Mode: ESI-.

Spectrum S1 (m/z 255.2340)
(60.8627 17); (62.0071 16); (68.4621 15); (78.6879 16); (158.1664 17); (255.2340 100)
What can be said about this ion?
Best ion formula, uncertain: C16H31O2-. This scan alone may not settle the call. The spectrum may be mixed. Retention time: 3.9 min. Collision energy 30.

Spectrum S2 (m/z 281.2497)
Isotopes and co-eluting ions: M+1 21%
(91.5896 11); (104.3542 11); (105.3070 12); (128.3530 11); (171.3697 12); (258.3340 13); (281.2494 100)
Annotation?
Ion formula C18H33O2-; adduct and structure open. This scan alone may not settle the call. Retention time: 3.9 min. Collision energy 30.

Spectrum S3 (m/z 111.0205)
(41.9988 24) [CNO- (loss of C3H3NO)]; (54.5297 11); (54.8468 11); (111.0206 100) [C4H3N2O2- (precursor)]
Which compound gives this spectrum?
Ion formula C4H3N2O2-; adduct and structure open. This scan alone may not settle the call. Estimated probability 0.98. Retention time: 3.9 min. Collision energy 30.
Structure candidates for C4H4N2O2 [M-H]-, most likely first: Uracil, O=c1cc[nH]c(=O)[nH]1: 35%; 4-methylidenepyrazolidine-3,5-dione, C=C1C(=O)NNC1=O: 4%; something else: 61%

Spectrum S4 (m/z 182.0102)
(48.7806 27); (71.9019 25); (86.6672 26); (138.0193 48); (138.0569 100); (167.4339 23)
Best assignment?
Best ion formula, uncertain: C7H4NO5-. Much of the strong signal is not assigned to this ion. The spectrum may be mixed. Retention time: 3.9 min. Collision energy 30.

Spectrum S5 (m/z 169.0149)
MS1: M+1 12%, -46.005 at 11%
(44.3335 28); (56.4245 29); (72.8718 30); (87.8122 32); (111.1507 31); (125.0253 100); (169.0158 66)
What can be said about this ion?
Ion formula C7H5O5-; adduct and structure open. Retention time: 3.9 min. Collision energy 30.

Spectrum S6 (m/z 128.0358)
(59.0142 31) [C2H3O2- (loss of C3H3NO)]; (87.0123 19); (128.0360 100) [C5H6NO3- (precursor)]
What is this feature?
Ion formula C5H6NO3-; adduct and structure open. This scan alone may not settle the call. Estimated probability 0.93. Retention time: 3.9 min. Collision energy 30.
Structure candidates for C5H7NO3 [M-H]-, most likely first: Pyroglutamic acid, O=C1CCC(C(=O)O)N1: 30%; dimethadione, CC1(C)OC(=O)N=C1O: 11%; 3-methyl-4-oxoazetidine-2-carboxylic acid, CC1C(=O)NC1C(=O)O: 4%; something else: 55%

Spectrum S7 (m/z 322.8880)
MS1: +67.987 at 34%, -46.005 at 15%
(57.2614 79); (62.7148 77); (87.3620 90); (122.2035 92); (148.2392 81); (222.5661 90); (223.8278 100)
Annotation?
Likely inorganic or metal-containing ion. This scan alone may not settle the call. Estimated probability 0.78. Retention time: 3.9 min. Collision energy 30.

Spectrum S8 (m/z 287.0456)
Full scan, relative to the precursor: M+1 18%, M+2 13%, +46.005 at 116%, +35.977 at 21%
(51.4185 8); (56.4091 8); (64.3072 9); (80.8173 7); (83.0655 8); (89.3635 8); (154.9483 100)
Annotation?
Likely inorganic or metal-containing ion. This scan alone may not settle the call. Estimated probability 0.78. Retention time: 3.9 min. Collision energy 30.

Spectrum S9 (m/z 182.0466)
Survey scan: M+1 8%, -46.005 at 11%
(43.6995 28); (82.3070 31); (119.9111 29); (130.2376 25); (138.0204 100) [C6H4NO3- (loss of C2H4O)]; (138.0569 77) [C7H8NO2- (loss of CO2)]; (157.5616 35)
What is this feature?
Ion formula C8H8NO4-; adduct and structure open. Estimated probability 1.00. Retention time: 3.9 min. Collision energy 30.

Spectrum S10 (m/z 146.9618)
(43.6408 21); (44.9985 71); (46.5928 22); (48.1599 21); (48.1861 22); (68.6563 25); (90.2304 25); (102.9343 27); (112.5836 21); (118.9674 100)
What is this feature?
Likely inorganic or metal-containing ion. This scan alone may not settle the call. Estimated probability 0.77. Retention time: 3.9 min. Collision energy 30.

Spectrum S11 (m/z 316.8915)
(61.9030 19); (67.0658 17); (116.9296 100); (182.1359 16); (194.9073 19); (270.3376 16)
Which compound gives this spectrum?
Likely inorganic or metal-containing ion. Estimated probability 0.80. Retention time: 3.9 min. Collision energy 30.

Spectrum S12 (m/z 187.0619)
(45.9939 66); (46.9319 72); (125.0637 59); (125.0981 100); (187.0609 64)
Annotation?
Ion formula C8H11O5-; adduct and structure open. This scan alone may not settle the call. Much of the strong signal is not assigned to this ion. Retention time: 3.9 min. Collision energy 30.

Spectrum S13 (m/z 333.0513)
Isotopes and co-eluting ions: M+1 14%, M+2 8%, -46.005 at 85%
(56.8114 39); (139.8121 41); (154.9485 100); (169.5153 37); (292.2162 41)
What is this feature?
Likely inorganic or metal-containing ion. This scan alone may not settle the call. Estimated probability 0.78. Retention time: 3.9 min. Collision energy 30.

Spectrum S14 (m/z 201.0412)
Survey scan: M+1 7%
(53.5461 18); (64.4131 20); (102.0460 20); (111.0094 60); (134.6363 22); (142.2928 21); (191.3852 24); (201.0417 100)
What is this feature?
Ion formula C8H9O6-; adduct and structure open. This scan alone may not settle the call. Retention time: 3.9 min. Collision energy 30.

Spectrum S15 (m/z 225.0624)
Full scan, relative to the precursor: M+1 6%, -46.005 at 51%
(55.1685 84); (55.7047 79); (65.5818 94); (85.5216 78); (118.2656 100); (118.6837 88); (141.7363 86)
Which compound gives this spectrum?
Ion formula C7H13O8-; adduct and structure open. This scan alone may not settle the call. Much of the strong signal is not assigned to this ion. Retention time: 3.9 min. Collision energy 30.

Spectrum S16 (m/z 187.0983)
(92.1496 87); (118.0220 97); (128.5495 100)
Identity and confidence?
Ion formula C9H15O4-; adduct and structure open. This scan alone may not settle the call. Much of the strong signal is not assigned to this ion. The spectrum may be mixed. Retention time: 3.9 min. Collision energy 30.

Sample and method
Instrument: Thermo Orbitrap Exploris 120
Study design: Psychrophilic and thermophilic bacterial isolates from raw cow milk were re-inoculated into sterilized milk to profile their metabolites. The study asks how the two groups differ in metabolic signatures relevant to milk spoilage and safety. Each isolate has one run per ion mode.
This injection: material: sterilized milk culture; method: negative ion mode; strain: isolate A40; treatment: psychrophilic isolate inoculated, 6.5 C for 10 days; group: psychrophile
Study: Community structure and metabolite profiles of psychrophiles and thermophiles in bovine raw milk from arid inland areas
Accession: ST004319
